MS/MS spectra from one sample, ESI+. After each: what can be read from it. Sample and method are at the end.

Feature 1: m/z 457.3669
strong (>30%): 439.3556 [C30H47O2+ (loss of H2O)] 457.3639 [C30H49O3+ (precursor)]
medium (5-30%): 109.0996 175.1504 219.1393 421.3497 440.3567 441.3382
weak (<5%): 107.0827 135.1166 159.1161 161.0950 173.1334 191.1763 201.1638 217.1966 221.1512 423.3706 439.4310
Call: The ion is C30H49O3+. A better scan would help confirm this. Estimated probability 0.98. Elutes at 10.9 min.
Structure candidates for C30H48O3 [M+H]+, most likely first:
  niloticin, CC(CC(O)C1OC1(C)C)C1CCC2(C)C3=CCC4C(C)(C)C(=O)CCC4(C)C3CCC12C (0.04)
  Isomangiferolic acid, CC(=CCCC(C)C1CCC2(C)C3CCC4C(C)(C)C(O)CCC45CC35CCC12C)C(=O)O (0.03)
  Meliastatin 5, C=C(C)C(O)CCC(C)C1C(O)CC2(C)C3=CCC4C(C)(C)C(=O)CCC4(C)C3CCC12C (0.03)
  other (0.90)

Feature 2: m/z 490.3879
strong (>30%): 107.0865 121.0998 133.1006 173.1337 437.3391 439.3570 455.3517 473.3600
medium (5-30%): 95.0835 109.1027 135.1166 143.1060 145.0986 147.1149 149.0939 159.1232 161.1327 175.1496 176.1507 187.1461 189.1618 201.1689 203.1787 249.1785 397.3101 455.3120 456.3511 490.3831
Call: The ion is C30H52NO4+. Elutes at 10.9 min.

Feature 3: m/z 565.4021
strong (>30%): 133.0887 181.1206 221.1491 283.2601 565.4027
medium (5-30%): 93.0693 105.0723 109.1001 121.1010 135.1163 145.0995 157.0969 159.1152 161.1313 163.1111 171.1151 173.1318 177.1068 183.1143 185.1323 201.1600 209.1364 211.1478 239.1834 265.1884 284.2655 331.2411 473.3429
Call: Tentative composition C40H53O2+. This ion alone may not settle the call. Elutes at 11.3 min.

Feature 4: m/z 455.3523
strong (>30%): 455.3510 [C30H47O3+ (precursor)]
medium (5-30%): 137.1323 [C10H17+] 437.3398 [C30H45O2+ (loss of H2O)]
weak (<5%): 95.0849 [C7H11+] 109.1013 [C8H13+] 123.1168 127.0756 [C7H11O2+] 135.1181 149.1307 151.1473 [C11H19+] 177.1630 [C13H21+] 189.1259 [C13H17O+] 203.1785 [C15H23+] 205.1932 207.2069 231.1402 233.1162 [C14H17O3+] 235.1333 249.1472 [C15H21O3+] 261.1469 [C16H21O3+] 275.1592 313.2485 367.2592 395.2914 [C27H39O2+ (loss of C3H8O)] 413.3033 [C27H41O3+ (loss of C3H6)] 419.3301 [C30H43O+ (loss of 2 H2O)] 438.3415 439.3555
Call: Tentative composition C30H47O3+. Estimated probability 0.84. Elutes at 11.1 min.

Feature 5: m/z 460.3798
strong (>30%): 191.1791 [C14H23+] 425.3413 [C29H45O2+ (loss of H2O + NH3)] 441.3701 442.3758 443.3504 [C29H47O3+ (loss of NH3)]
medium (5-30%): 95.0848 [C7H11+] 109.0989 121.1019 123.1145 135.1178 147.1172 149.1304 159.1181 161.1316 163.1469 [C12H19+] 165.1277 [C11H17O+] 173.1321 175.1465 177.1645 191.1440 203.1769 217.1921 413.3813 414.3826 423.3596 424.3607 426.3439 460.3836
Call: Tentative composition C29H50NO3+. Estimated probability 0.81. Elutes at 10.9 min.

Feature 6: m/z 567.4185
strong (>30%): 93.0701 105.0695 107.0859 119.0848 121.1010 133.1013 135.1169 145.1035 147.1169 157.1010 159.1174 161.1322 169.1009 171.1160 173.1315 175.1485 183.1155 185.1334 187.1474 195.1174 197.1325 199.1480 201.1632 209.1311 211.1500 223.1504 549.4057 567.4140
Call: Mass differences fit H2O to 549.4057. By mass alone: 171.1160 C13H15+, 169.1009 C13H13+, 157.1010 C12H13+, 119.0848 C9H11+, 107.0859 C8H11+, 105.0695 C8H9+, 93.0701 C7H9+. No formula scored well. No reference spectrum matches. Elutes at 11.4 min.

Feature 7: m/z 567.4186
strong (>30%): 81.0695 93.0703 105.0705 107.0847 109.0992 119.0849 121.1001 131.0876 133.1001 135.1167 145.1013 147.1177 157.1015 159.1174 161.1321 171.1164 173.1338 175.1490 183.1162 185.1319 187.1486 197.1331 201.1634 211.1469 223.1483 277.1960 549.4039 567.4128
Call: By mass alone: 171.1164 C13H15+, 145.1013 C11H13+, 119.0849 C9H11+, 107.0847 C8H11+, 93.0703 C7H9+, 81.0695 C6H9+. No formula scored well. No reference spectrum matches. Elutes at 11.3 min.

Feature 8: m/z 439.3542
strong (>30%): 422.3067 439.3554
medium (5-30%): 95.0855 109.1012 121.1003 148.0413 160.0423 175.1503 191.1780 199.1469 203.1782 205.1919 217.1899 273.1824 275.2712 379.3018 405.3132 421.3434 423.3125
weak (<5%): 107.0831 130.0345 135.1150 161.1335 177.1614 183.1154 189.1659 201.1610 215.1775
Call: The ion is C30H47O2+. A better scan would help confirm this. Elutes at 11.2 min.

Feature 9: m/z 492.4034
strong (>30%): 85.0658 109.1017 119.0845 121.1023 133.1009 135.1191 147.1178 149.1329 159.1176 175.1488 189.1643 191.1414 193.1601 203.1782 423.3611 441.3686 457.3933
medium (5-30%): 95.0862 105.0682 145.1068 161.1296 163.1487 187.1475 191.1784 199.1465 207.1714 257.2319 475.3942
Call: Tentative composition C30H54NO4+. Elutes at 11.0 min.

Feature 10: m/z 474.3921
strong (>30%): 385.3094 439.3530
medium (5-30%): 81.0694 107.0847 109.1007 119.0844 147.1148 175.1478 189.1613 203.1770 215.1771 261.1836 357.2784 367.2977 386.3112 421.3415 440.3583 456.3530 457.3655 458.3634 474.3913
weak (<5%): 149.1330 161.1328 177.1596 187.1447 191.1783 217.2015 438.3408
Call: Tentative composition C30H52NO3+. Elutes at 11.0 min.

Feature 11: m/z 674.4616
strong (>30%): 267.1214 [C14H19O5+] 323.1843 [C18H27O5+] 433.1849 [C23H29O8+] 489.2458 [C27H37O8+] 527.2965 545.3089 [C31H45O8+]
medium (5-30%): 219.1718 324.1878 379.2487 [C25H33NO2+•] 415.1738 434.1841 471.2352 490.2485 528.2991 546.3126 583.3589 601.3691 [C35H53O8+ (loss of C4H11N)] 674.4539 [C39H64NO8+ (precursor)]
weak (<5%): 149.0623 163.1126 545.3774 602.3770 639.4189
Call: Tentatively CC(C)(C)c1cc(CCC(=O)OCC(CO)(CO)COC(=O)CCc2cc(C(C)(C)C)c(O)c(C(C)(C)C)c2)cc(C(C)(C)C)c1O or a related isomer (C39H60O8, [M+NH4]+). Class: Benzene and substituted derivatives. Estimated probability 0.52. Elutes at 11.3 min.
Structure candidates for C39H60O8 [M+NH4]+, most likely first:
  CC(C)(C)c1cc(CCC(=O)OCC(CO)(CO)COC(=O)CCc2cc(C(C)(C)C)c(O)c(C(C)(C)C)c2)cc(C(C)(C)C)c1O (0.43)
  other (0.57)

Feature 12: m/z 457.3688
strong (>30%): 439.3568 [C30H47O2+ (loss of H2O)] 440.3586 457.3637 [C30H49O3+ (precursor)]
medium (5-30%): 95.0847 [C7H11+] 107.0850 [C8H11+] 109.1017 [C8H13+] 123.1160 137.1316 [C10H17+] 145.1002 [C11H13+] 161.1322 177.1630 [C13H21+] 189.1622 [C14H21+] 191.1762 201.1619 203.1765 215.1796 [C16H23+] 217.1960 273.1854 274.1855 355.2613 [C24H35O2+] 421.3463 [C30H45O+ (loss of 2 H2O)] 423.3564 441.3686
weak (<5%): 121.1012 147.1154 151.1469 [C11H19+] 181.1210 [C11H17O2+] 369.2793 [C25H37O2+ (loss of C5H12O)]
Call: C30H49O3+; most likely C30H48O3 as [M+H]+. No structure assigned. A better scan would help confirm this. Estimated probability 0.76. Elutes at 11.3 min.
Structure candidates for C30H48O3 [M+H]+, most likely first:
  Bryonolic acid, CC1(C(=O)O)CCC2(C)CCC3(C)C4=C(CCC3(C)C2C1)C1(C)CCC(O)C(C)(C)C1CC4 (0.13)
  Ganoderique acid Z, CC(=CCCC(C)C1CCC2(C)C3=C(CCC12C)C1(C)CCC(O)C(C)(C)C1CC3)C(=O)O (0.08)
  Lippiolic Acid, C=C(C)C1C(O)CC2(C)CCC3(C)C(CCC4C(C)(CCC(=O)O)C(C(=C)C)CCC43C)C12 (0.04)
  C=C(C)C1CCC(C)(C2CCC3(C)C2CCC2C(C)(CCC(=O)O)C(C(=C)C)CCC23C)O1 (0.03)
  C=C(C)C1CCC2(C)C(CCC3C4C5OCC4(CCC5(C)C)CCC32C)C1(C)CCC(=O)O (0.03)
  other (0.69)

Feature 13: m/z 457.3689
strong (>30%): 439.3550 [C30H47O2+ (loss of H2O)] 440.3590 457.3654 [C30H49O3+ (precursor)]
medium (5-30%): 109.1008 [C8H13+] 159.1182 165.0904 [C10H13O2+] 189.1646 203.1795 [C15H23+] 355.2673 421.3499 423.3215 441.3701
weak (<5%): 121.1036 123.1167 133.1017 135.1164 147.1157 173.1325 177.1640 201.1635 205.1221 [C13H17O2+] 261.1871 273.1874 287.1988 369.2827 422.3449
Call: C30H49O3+; most likely C30H48O3 as [M+H]+. No structure assigned. Estimated probability 0.87. Elutes at 11.4 min.

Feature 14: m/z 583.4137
strong (>30%): 221.1527 [C14H21O2+] 583.4131 [C40H55O3+ (precursor)]
medium (5-30%): 121.1004 145.1014 [C11H13+] 151.0752 [C9H11O2+] 165.0897 [C10H13O2+] 403.2953 565.4018 [C40H53O2+ (loss of H2O)]
weak (<5%): 95.0847 [C7H11+] 109.1009 [C8H13+] 119.0858 [C9H11+] 133.0999 157.1008 [C12H13+] 161.1326 171.1174 173.1316 181.1213 [C11H17O2+] 183.1157 [C14H15+] 185.1310 [C14H17+] 197.1320 [C15H17+] 199.1504 203.1438 207.1362 [C13H19O2+] 209.1309 [C16H17+] 222.1563 283.2041 [C20H27O+] 297.2195 [C21H29O+] 566.4037
Call: C40H55O3+; most likely C40H54O3 as [M+H]+. No structure assigned. Class: Prenol lipids. Estimated probability 0.77. Elutes at 11.1 min.

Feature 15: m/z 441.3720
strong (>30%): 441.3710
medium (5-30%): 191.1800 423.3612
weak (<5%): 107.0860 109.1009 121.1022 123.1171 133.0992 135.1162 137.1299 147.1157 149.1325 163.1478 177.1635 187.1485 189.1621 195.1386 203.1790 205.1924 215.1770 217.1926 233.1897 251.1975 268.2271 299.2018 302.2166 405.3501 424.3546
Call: The ion is C30H49O2+. Elutes at 11.1 min.

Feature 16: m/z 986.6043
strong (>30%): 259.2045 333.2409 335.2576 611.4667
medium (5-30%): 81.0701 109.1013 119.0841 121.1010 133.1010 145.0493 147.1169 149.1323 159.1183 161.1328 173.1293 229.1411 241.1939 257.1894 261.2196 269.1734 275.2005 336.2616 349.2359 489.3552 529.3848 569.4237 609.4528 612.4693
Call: By mass alone: 109.1013 C8H13+, 81.0701 C6H9+. No formula scored well. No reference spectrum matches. Elutes at 10.9 min.

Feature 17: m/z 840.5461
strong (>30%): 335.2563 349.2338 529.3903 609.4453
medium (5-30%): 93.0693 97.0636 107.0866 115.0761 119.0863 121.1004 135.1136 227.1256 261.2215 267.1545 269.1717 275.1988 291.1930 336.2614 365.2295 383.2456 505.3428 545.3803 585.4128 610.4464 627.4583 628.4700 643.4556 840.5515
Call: By mass alone: 93.0693 C7H9+. No formula scored well. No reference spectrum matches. Elutes at 11.2 min.

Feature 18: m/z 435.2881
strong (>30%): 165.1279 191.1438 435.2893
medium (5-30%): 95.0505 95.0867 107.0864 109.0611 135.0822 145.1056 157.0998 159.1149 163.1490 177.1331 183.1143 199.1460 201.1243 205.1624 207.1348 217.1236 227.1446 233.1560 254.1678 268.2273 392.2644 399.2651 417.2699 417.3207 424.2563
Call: Tentative composition C29H39O3+. A better scan would help confirm this. Elutes at 11.1 min.

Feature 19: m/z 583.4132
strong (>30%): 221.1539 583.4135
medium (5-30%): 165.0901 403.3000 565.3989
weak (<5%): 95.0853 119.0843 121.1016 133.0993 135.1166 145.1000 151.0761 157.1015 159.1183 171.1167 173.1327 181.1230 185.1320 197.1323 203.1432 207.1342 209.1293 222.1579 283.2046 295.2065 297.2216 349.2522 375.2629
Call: C40H55O3+; most likely C40H54O3 as [M+H]+. No structure assigned. Elutes at 11.1 min.

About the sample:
Source given for the study: eudicotyledons
MS platform: Maxis II q-TOF
Preparation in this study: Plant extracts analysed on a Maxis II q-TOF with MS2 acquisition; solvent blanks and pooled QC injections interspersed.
Data set: Various plant parts
Tags: Euphorbia, LC-MS
